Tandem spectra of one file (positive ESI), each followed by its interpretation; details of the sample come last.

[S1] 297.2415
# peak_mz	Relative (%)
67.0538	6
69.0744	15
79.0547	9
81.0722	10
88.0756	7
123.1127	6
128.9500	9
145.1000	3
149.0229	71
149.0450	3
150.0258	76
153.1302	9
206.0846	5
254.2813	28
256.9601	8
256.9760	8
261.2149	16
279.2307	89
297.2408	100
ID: Tentatively the lipid FA 18:2;O (C18H32O3, [M+H]+). Retention 4.1 min.

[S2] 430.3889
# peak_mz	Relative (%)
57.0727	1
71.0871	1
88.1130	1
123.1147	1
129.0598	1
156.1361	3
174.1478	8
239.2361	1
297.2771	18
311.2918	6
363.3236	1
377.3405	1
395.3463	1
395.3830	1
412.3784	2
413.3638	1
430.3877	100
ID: Ion C25H52NO4+, likely [M+H]+ of C25H51NO4; structure open. Class: Fatty Acyls. Retention 4.1 min.
Candidates for C25H51NO4 [M+H]+, with the chance of each: CCCCCCCCCCCCCCCC(=O)OC(C)CN(CC(C)O)CC(C)O (in silico): 13%; other: 87%
Assigned peaks: m/z 88.1130 C5H14N+; m/z 174.1478 C9H20NO2+; m/z 239.2361 C16H31O+; m/z 297.2771 C19H37O2+; m/z 377.3405 C25H45O2+ loss of 2 H2O + NH3; m/z 412.3784 C25H50NO3+ loss of H2O; m/z 430.3877 C25H52NO4+ precursor

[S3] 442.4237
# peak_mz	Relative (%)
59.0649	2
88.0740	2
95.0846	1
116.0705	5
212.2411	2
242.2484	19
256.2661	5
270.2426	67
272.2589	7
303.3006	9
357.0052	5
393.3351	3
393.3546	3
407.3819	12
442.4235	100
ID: Tentative composition C27H56NO3+. Retention 4.0 min.
Assigned peaks: m/z 116.0705 C5H10NO2+; m/z 242.2484 C15H32NO+; m/z 270.2426 C16H32NO2+; m/z 272.2589 C16H34NO2+; m/z 442.4235 C27H56NO3+ precursor

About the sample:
Source: Homo sapiens
Preparation in this study: Serum lipid extraction.
Sample: material: serum; method: LC-QTOF positive mode; clinical group: benign multiple sclerosis
Title: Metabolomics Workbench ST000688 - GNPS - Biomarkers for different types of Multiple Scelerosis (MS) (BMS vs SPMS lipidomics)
